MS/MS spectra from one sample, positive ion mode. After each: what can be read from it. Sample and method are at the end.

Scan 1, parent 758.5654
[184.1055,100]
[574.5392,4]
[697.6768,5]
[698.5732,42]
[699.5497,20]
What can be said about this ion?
Ion formula probably C42H81NO8P+. This scan alone may not settle the call. Much of the strong signal is not assigned to this ion. Retention 55.4 min.

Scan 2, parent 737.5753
[184.1079,100]
[185.0908,37] C8H13N2O3+
[186.0811,31]
[187.0771,4]
Which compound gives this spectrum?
Tentatively the lipid PE 34:0 (C39H78NO8P, [M+NH4]+). Retention 55.6 min.

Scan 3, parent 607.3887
[383.1396,6] C22H24O4P+
[439.2020,36] C26H32O4P+
[495.2643,100] C30H40O4P+
[551.3275,15] C34H48O4P+
Best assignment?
Likely formula C38H55O4P ([M+H]+, ion C38H56O4P+). Retention 55.7 min.
Chance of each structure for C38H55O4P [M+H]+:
- CC(C)(C)c1ccc(OP(=O)(Oc2ccc(C(C)(C)C)cc2C(C)(C)C)Oc2ccc(C(C)(C)C)cc2C(C)(C)C)cc1 (in silico) (16%)
- (2-tert-butylphenyl) bis(2,4-ditert-butylphenyl) phosphate, CC(C)(C)c1ccc(OP(=O)(Oc2ccccc2C(C)(C)C)Oc2ccc(C(C)(C)C)cc2C(C)(C)C)c(C(C)(C)C)c1 (4%)
- other (80%)

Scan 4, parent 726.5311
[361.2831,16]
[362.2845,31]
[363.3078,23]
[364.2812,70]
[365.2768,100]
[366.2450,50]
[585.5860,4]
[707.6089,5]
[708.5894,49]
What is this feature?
Ion formula probably C41H75NO7P+. What was isolated is the M+2 isotope of that ion. Retention 55.7 min.

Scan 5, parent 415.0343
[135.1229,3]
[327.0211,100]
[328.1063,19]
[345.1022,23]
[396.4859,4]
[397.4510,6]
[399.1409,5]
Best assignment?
Reads as inorganic or metal-containing ion. This scan alone may not settle the call. Retention 55.8 min.

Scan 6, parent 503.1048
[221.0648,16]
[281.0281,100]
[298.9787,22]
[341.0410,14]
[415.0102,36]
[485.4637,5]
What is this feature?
Reads as siloxane background ion. This scan alone may not settle the call. Retention 55.8 min.

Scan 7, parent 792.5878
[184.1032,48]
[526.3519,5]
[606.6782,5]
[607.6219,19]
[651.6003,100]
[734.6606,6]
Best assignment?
Ion formula probably C46H83NO7P+. This scan alone may not settle the call. Retention 55.8 min.

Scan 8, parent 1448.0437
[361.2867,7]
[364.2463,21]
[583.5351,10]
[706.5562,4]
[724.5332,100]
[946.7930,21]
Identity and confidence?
Ion formula probably C82H149N2O14P2+. Another ion of the same compound would help confirm this. Much of the strong signal is not assigned to this ion. Retention 56.0 min.

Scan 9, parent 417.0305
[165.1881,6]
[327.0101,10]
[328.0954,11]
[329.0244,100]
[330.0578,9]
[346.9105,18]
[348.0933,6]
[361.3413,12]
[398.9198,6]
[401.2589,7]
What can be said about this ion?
Reads as inorganic or metal-containing ion. This scan alone may not settle the call. Retention 56.0 min.

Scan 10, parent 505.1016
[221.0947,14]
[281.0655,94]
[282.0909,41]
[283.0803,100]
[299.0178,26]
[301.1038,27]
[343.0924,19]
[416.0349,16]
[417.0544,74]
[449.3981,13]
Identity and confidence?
Reads as siloxane background ion. This scan alone may not settle the call. Retention 56.1 min.

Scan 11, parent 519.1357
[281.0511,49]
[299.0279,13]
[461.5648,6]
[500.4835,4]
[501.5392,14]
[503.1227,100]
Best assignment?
Reads as siloxane background ion. This scan alone may not settle the call. Retention 56.2 min.

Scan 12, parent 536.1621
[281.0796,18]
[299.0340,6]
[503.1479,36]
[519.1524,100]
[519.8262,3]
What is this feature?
Reads as siloxane background ion. This scan alone may not settle the call. Retention 56.7 min.

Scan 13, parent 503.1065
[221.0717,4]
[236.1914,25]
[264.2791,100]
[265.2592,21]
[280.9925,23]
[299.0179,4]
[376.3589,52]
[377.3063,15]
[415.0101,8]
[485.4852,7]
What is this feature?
Reads as siloxane background ion. This scan alone may not settle the call. Retention 56.8 min.

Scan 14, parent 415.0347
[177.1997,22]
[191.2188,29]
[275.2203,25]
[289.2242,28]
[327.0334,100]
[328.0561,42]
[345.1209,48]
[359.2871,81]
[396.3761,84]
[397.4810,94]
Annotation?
Reads as inorganic or metal-containing ion. This scan alone may not settle the call. Retention 56.8 min.

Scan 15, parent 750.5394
[184.0553,21]
[185.1593,5]
[359.2601,6]
[361.2942,19]
[364.2517,100]
[387.2871,39] C25H39O3+
[390.2799,82]
[392.2697,21]
[609.5259,6]
[732.5360,32]
Best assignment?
Tentatively the lipid PE O-38:6 (C43H76NO7P, [M+H]+). Retention 57.1 min.

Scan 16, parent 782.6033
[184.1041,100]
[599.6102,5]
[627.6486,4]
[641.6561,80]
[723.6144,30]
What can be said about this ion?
Ion formula probably C45H85NO7P+. This scan alone may not settle the call. Much of the strong signal is not assigned to this ion. Retention 57.4 min.

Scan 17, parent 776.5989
[184.0973,55]
[185.1121,15]
[186.1672,5]
[364.3999,10]
[387.3314,31]
[390.2986,100] C24H40NO3+
[413.4012,6]
[416.3372,26] C23H46NO5+
[635.6516,7]
[758.7281,19]
What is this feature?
Likely formula C46H81NO8 ([M+H]+, ion C46H82NO8+). This scan alone may not settle the call. Retention 57.4 min.

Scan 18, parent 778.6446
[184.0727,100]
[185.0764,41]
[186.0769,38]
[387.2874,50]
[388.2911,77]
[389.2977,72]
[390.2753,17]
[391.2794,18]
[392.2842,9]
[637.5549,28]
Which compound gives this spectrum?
No annotation. Retention 57.9 min.

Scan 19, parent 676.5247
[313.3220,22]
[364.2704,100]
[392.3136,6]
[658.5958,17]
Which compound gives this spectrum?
Composition C37H75NO7P+; not identified further. This scan alone may not settle the call. Retention 58.2 min.

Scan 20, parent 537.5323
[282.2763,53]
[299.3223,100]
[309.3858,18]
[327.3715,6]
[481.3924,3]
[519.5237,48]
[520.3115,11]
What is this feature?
Composition C34H69N2O2+; not identified further. This scan alone may not settle the call. Much of the strong signal is not assigned to this ion. Retention 58.2 min.

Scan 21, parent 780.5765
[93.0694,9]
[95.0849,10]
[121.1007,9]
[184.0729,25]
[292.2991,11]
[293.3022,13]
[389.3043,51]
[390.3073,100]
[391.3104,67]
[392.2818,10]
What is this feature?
By mass alone: 121.1007 C9H13+, 95.0849 C7H11+, 93.0694 C7H9+. Retention 58.4 min.

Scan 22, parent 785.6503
[184.0146,100] C7H7NO3P+
[725.5191,11]
[726.5431,17]
[767.6801,15]
Best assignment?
Probably SM 40:2;O2, C45H89N2O6P, as [M+H]+. This scan alone may not settle the call. Retention 58.4 min.

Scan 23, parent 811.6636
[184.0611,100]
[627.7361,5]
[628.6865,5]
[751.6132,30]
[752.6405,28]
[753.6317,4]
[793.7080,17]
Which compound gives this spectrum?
Ion formula probably C47H92N2O6P+. This scan alone may not settle the call. Retention 58.8 min.

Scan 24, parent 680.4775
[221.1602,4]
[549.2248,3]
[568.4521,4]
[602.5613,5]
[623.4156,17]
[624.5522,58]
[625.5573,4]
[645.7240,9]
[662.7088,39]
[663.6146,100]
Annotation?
Ion formula probably C42H67NO4P+. Another ion of the same compound would help confirm this. Much of the strong signal is not assigned to this ion. Retention 59.3 min.

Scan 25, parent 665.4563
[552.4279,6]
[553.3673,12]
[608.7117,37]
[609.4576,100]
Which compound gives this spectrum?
Composition C42H64O4P+; not identified further. What was isolated is the M+2 isotope of that ion. Retention 59.3 min.

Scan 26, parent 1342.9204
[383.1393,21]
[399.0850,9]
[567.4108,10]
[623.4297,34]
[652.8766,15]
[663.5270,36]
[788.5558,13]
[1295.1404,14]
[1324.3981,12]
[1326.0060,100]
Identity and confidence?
Composition C84H130NO8P2+; not identified further. Another ion of the same compound would help confirm this. Much of the strong signal is not assigned to this ion. Retention 59.3 min.

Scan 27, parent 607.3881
[383.1396,6] C22H24O4P+
[439.2017,36] C26H32O4P+
[495.2640,100] C30H40O4P+
[551.3272,18] C34H48O4P+
What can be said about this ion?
Likely formula C38H55O4P ([M+H]+, ion C38H56O4P+). Retention 59.3 min.
Chance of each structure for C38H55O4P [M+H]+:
- CC(C)(C)c1ccc(OP(=O)(Oc2ccc(C(C)(C)C)cc2C(C)(C)C)Oc2ccc(C(C)(C)C)cc2C(C)(C)C)cc1 (in silico) (16%)
- (2-tert-butylphenyl) bis(2,4-ditert-butylphenyl) phosphate, CC(C)(C)c1ccc(OP(=O)(Oc2ccccc2C(C)(C)C)Oc2ccc(C(C)(C)C)cc2C(C)(C)C)c(C(C)(C)C)c1 (4%)
- other (80%)

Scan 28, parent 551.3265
[383.1397,12] C22H24O4P+
[439.2020,54] C26H32O4P+
[495.2643,100] C30H40O4P+
[496.2665,6]
[551.3276,7] C34H48O4P+ (precursor)
What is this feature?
[M+H]+ of C34H47O4P; best candidate, uncertain: bis(2,4-ditert-butylphenyl) phenyl phosphate, CC(C)(C)c1ccc(OP(=O)(Oc2ccccc2)Oc2ccc(C(C)(C)C)cc2C(C)(C)C)c(C(C)(C)C)c1. Retention 59.4 min.
Chance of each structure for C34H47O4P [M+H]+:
- bis(2,4-ditert-butylphenyl) phenyl phosphate, CC(C)(C)c1ccc(OP(=O)(Oc2ccccc2)Oc2ccc(C(C)(C)C)cc2C(C)(C)C)c(C(C)(C)C)c1 (54%)
- other (46%)

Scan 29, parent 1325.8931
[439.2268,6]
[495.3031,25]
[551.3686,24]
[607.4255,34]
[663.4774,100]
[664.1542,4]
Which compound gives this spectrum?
Ion formula probably C84H127O8P2+. Another ion of the same compound would help confirm this. Much of the strong signal is not assigned to this ion. Retention 59.4 min.

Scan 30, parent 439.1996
[327.0771,60] C18H16O4P+
[383.1395,100] C22H24O4P+
[384.1423,4]
[439.2020,64] C26H32O4P+ (precursor)
Which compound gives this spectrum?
Likely formula C26H31O4P ([M+H]+, ion C26H32O4P+). Retention 59.4 min.
Chance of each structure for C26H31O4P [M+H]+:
- bis(4-tert-butylphenyl) phenyl phosphate, CC(C)(C)c1ccc(OP(=O)(Oc2ccccc2)Oc2ccc(C(C)(C)C)cc2)cc1 (30%)
- bis(2-tert-butylphenyl) phenyl phosphate, CC(C)(C)c1ccccc1OP(=O)(Oc1ccccc1)Oc1ccccc1C(C)(C)C (12%)
- (2,4-ditert-butylphenyl) diphenyl phosphate, CC(C)(C)c1ccc(OP(=O)(Oc2ccccc2)Oc2ccccc2)c(C(C)(C)C)c1 (3%)
- other (55%)

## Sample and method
Species: Homo sapiens
Instrument: LTQ Orbitrap Velos
Method: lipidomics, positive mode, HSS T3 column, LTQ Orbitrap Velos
Extract: MPLEx chloroform phase (lipids)
Treatment: mock infection
Time: 48 h
Material: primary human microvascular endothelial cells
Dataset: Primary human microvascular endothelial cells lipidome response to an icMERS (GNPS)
Tags: omics, lipidomics, MERS-CoV
